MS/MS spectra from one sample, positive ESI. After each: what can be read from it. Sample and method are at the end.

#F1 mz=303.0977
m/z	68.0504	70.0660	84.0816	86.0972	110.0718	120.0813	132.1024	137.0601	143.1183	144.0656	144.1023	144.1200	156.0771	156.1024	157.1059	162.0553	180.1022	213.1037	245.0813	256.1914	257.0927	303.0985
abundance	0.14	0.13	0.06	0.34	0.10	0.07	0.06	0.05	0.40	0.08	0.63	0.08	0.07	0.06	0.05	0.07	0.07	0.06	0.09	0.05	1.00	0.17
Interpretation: Likely formula C15H14N2O5 ([M+H]+, ion C15H15N2O5+). RT 579 s.

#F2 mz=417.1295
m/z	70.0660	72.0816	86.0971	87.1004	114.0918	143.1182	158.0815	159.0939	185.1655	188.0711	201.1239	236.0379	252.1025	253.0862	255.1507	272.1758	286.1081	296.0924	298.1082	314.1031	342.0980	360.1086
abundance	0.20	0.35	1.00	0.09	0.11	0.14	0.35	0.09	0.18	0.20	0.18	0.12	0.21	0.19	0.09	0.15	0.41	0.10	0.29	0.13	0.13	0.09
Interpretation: Ranked ion formulas (unconfirmed): C20H21N2O8+ (score 0.78, explains 96%). The first would be C20H20N2O8 as [M+H]+. Assuming C20H21N2O8+: fragment formulas: 360.1086 C18H18NO7+, 342.0980 C18H16NO6+, 314.1031 C17H16NO5+, 298.1082 C17H16NO4+, 296.0924 C17H14NO4+, 286.1081 C16H16NO4+, 255.1507 C16H19N2O+, 253.0862 C16H13O3+, 252.1025 C16H14NO2+, 188.0711 C11H10NO2+, 158.0815 C7H12NO3+, 114.0918 C6H12NO+, 86.0971 C5H12N+, 72.0816 C4H10N+, 70.0660 C4H8N+. Mass differences fit C2H5NO2 to 342.0980. RT 582 s.

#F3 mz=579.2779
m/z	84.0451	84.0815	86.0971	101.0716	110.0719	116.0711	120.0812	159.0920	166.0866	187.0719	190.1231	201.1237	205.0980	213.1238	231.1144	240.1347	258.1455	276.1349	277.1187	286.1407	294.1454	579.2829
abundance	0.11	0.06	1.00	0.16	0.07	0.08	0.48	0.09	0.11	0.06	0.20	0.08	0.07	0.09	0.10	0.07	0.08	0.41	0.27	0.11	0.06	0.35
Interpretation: Best ion formula, uncertain: C24H40N6NaO9+. This ion alone may not settle the call. RT 580 s.
Peaks:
  579.2829 C24H40N6NaO9+ precursor
  294.1454 C14H20N3O4+
  286.1407 C12H20N3O5+
  276.1349 C14H18N3O3+
  258.1455 C11H20N3O4+
  240.1347 C11H18N3O3+
  213.1238 C10H17N2O3+
  205.0980 C11H13N2O2+
  201.1237 C9H17N2O3+
  190.1231 C12H16NO+
  166.0866 C9H12NO2+
  159.0920 C10H11N2+
  120.0812 C8H10N+
  116.0711 C5H10NO2+
  110.0719 C5H8N3+
  101.0716 C4H9N2O+
  86.0971 C5H12N+
  84.0815 C5H10N+
  84.0451 C4H6NO+

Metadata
Organism: Mus musculus
Acquired on: Q-Exactive
Study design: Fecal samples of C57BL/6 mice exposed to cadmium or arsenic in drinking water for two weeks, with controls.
Medium: drinking water
Material: feces
Strain: C57BL/6
Time: 2 weeks exposure
Method: nanoLC Q-Exactive positive DDA
Title: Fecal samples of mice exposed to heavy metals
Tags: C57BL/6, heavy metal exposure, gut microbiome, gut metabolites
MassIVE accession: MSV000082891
